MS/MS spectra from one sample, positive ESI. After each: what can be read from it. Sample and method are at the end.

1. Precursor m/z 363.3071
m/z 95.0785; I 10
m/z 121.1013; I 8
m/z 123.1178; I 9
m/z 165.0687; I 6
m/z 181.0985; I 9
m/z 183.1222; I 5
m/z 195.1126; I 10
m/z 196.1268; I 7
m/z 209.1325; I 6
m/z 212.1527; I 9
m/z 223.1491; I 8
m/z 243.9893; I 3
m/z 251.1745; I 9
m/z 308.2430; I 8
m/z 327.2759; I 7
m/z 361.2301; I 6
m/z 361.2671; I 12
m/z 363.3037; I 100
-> Ion formula C27H39+; adduct and structure open. May be an in-source fragment. RT 384 s.

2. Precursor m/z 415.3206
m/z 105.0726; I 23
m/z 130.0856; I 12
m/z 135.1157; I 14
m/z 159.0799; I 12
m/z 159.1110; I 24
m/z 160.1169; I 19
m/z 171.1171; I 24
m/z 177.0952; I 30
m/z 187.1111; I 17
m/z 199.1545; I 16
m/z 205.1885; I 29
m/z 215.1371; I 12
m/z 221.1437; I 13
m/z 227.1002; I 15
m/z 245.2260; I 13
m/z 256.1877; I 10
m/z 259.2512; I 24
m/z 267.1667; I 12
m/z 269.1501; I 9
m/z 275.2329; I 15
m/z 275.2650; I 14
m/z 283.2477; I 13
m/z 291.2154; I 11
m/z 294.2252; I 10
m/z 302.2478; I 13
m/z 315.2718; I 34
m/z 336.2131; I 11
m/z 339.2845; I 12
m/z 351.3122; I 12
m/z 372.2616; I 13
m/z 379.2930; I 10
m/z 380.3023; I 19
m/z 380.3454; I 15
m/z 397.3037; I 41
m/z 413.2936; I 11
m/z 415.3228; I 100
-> Best ion formula, uncertain: C27H43O3+. Much of the strong signal is not assigned to this ion. RT 428 s.

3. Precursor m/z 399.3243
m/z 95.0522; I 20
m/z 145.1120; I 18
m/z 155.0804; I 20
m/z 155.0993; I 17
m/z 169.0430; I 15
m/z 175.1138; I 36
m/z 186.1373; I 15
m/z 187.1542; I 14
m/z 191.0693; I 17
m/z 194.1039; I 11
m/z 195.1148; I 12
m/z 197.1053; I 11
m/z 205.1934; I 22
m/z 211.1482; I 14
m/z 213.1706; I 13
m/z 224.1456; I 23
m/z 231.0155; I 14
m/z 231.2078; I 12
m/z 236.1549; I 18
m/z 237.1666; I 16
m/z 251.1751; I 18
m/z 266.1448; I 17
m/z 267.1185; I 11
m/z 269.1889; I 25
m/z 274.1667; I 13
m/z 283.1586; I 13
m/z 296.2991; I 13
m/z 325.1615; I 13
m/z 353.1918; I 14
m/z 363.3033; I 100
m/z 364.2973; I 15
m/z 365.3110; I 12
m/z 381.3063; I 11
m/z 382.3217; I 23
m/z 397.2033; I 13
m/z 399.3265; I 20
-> Best ion formula, uncertain: C27H43O2+. Much of the strong signal is not assigned to this ion. RT 484 s.

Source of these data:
Organism: Homo sapiens
Acquired on: maXis
Preparation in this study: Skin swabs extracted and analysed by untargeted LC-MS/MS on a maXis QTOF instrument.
Run details: clinical group: psoriasis; material: skin swab
Dataset: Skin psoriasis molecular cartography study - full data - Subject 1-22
